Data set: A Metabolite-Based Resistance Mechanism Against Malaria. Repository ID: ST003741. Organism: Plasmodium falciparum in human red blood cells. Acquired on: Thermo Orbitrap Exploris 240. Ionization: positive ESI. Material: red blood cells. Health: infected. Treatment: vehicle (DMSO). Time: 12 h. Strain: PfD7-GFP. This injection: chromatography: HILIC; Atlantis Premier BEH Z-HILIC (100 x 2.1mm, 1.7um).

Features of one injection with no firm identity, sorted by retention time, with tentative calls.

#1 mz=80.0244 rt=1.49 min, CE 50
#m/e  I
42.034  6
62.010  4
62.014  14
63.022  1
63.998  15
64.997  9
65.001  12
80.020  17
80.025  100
Composition C2H7OS+; not identified further. What was isolated is the M+1 isotope of that ion.

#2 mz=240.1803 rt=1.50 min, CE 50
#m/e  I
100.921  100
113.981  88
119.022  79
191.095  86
Best ion formula, uncertain: C10H26NO5+. A better scan would help confirm this. Some main peaks are unassigned, so the spectrum may be mixed.

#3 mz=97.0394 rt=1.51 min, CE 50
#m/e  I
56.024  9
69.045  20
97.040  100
C4H5N2O+; most likely C4H4N2O as [M+H]+. No structure assigned. A better scan would help confirm this.
Fragment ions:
- 69.045 = C3H5N2+ (loss of CO)
- 97.040 = C4H5N2O+ (precursor)
Possible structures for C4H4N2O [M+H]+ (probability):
- Pyrimidone, Oc1ncccn1: 0.10
- 3(2H)-Pyridazinone, O=c1cccn[nH]1: 0.03
- other: 0.87

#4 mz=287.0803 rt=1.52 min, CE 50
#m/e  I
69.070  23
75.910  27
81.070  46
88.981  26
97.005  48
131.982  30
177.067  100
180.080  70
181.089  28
Best ion formula, uncertain: C9H21O6P2+.
Fragment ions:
- 69.070 = C5H9+
- 81.070 = C6H9+
- 97.005 = CH6O3P+
- 177.067 = C7H14O3P+
Possible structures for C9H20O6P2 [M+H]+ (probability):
- CCC1(COP(C)(=O)OC)COP(C)(=O)OC1: 0.36
- other: 0.64

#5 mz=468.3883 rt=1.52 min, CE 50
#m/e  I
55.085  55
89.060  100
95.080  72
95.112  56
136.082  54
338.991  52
Best ion formula, uncertain: C24H54NO7+. A better scan would help confirm this. Some main peaks are unassigned, so the spectrum may be mixed.

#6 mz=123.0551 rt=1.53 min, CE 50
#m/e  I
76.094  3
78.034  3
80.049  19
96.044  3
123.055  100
[M+H]+ of C6H6N2O; probably Nicotinamide, NC(=O)c1cccnc1 or a near isomer. Class: Pyridines and derivatives.
Fragment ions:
- 78.034 = C5H4N+ (loss of CH3NO)
- 80.049 = C5H6N+ (loss of HNCO)
- 96.044 = C5H6NO+ (loss of HCN)
- 123.055 = C6H7N2O+ (precursor)
Possible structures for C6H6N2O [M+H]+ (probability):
- Nicotinamide, NC(=O)c1cccnc1: 0.44
- other: 0.56

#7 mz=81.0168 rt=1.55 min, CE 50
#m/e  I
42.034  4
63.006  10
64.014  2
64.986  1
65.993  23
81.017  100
Losses from the precursor: H2O to 63.006. Small ions: 42.034 C2H4N+. Formula: undetermined. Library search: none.

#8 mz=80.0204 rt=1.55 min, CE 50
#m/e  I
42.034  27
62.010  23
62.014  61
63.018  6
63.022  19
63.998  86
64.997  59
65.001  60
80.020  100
Formula: undetermined. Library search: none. The spectrum may be mixed.

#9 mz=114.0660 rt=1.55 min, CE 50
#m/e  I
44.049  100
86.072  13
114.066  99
[M+H]+ of C4H7N3O, probably Creatinine, CN1CC(=O)NC1=N.
Fragment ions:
- 44.049 = C2H6N+ (loss of C2H2N2O)
- 86.072 = C3H8N3+ (loss of CO)
- 114.066 = C4H8N3O+ (precursor)
Possible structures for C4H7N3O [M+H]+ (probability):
- Creatinine, CN1CC(=O)NC1=N: 0.85
- other: 0.15

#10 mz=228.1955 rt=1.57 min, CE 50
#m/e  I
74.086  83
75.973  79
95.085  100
Composition C13H26NO2+; not identified further.

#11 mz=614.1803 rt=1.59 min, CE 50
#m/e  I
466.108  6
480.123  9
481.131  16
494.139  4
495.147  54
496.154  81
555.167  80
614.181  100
Tentatively 5'-Methylthioinosine, CSCC1OC(n2cnc3c(=O)[nH]cnc32)C(O)C1O (C11H14N4O4S, [2M+NH4]+). This ion alone may not settle the call.
Fragment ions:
- 466.108 = C16H20N9O4S2+
- 494.139 = C18H24N9O4S2+
- 495.147 = C20H27N6O5S2+
- 496.154 = C18H26N9O4S2+
- 614.181 = C22H32N9O8S2+ (precursor)

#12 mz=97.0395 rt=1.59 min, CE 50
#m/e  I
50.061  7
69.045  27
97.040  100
C4H5N2O+; most likely C4H4N2O as [M+H]+. No structure assigned. A better scan would help confirm this.
Fragment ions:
- 69.045 = C3H5N2+ (loss of CO)
- 97.040 = C4H5N2O+ (precursor)
Possible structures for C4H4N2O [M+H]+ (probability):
- 1H-imidazole-5-carbaldehyde, O=Cc1cnc[nH]1: 0.44
- other: 0.56

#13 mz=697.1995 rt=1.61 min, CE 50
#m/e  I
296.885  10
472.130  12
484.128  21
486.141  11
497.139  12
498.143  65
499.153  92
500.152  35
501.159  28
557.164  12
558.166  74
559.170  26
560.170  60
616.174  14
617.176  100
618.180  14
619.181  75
Formula candidates: C35H34N2NaO12+ (93% of fragment height). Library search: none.

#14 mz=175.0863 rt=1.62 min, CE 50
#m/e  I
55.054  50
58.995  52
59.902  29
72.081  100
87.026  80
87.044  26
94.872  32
Composition C10H11N2O+; not identified further. A better scan would help confirm this. Some main peaks are unassigned, so the spectrum may be mixed.

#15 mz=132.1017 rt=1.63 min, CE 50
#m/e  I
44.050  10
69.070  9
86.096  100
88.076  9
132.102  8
[M+H]+ of C6H13NO2; probably Leucine, CC(C)CC(N)C(=O)O or a near isomer. Class: Carboxylic acids and derivatives.
Fragment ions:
- 44.050 = C2H6N+ (loss of C4H8O2)
- 69.070 = C5H9+ (loss of CH5NO2)
- 86.096 = C5H12N+ (loss of CH2O2)
- 88.076 = C4H10NO+ (loss of C2H4O)
- 132.102 = C6H14NO2+ (precursor)
Possible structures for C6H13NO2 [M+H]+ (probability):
- Leucine, CC(C)CC(N)C(=O)O: 0.82
- other: 0.18

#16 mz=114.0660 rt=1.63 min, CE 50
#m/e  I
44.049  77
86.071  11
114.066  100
[M+H]+ of C4H7N3O, probably Creatinine, CN1CC(=O)NC1=N.
Fragment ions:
- 44.049 = C2H6N+ (loss of C2H2N2O)
- 86.071 = C3H8N3+ (loss of CO)
- 114.066 = C4H8N3O+ (precursor)
Possible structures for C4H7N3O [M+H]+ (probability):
- Creatinine, CN1CC(=O)NC1=N: 0.85
- other: 0.15

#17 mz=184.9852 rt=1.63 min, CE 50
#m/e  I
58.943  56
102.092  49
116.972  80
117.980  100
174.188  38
Reads as inorganic or metal-containing ion.

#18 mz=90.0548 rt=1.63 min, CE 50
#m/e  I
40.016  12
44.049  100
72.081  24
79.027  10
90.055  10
C3H8NO2+; most likely C3H7NO2 as [M+H]+. No structure assigned.
Fragment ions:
- 44.049 = C2H6N+ (loss of CH2O2)
- 90.055 = C3H8NO2+ (precursor)
Possible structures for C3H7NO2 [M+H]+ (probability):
- Sarcosine, CNCC(=O)O: 0.34
- other: 0.66

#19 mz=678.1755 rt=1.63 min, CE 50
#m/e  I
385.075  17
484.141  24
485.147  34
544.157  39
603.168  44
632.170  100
Losses from the precursor: CH2O2 to 632.170. Formula: undetermined. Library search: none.

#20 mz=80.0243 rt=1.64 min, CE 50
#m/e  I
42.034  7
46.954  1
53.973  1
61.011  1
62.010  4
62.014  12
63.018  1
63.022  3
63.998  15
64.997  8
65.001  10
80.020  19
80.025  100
Composition C2H7OS+; not identified further. What was isolated is the M+1 isotope of that ion.

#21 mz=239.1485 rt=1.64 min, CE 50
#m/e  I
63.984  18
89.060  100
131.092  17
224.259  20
Tentatively pentaethylene glycol, OCCOCCOCCOCCOCCO (C10H22O6, [M+H]+).
Fragment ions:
- 89.060 = C4H9O2+
Possible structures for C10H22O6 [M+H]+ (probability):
- pentaethylene glycol, OCCOCCOCCOCCOCCO: 0.52
- other: 0.48

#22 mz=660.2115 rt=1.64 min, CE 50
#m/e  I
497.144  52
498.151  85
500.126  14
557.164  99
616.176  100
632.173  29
Formula: undetermined. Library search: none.
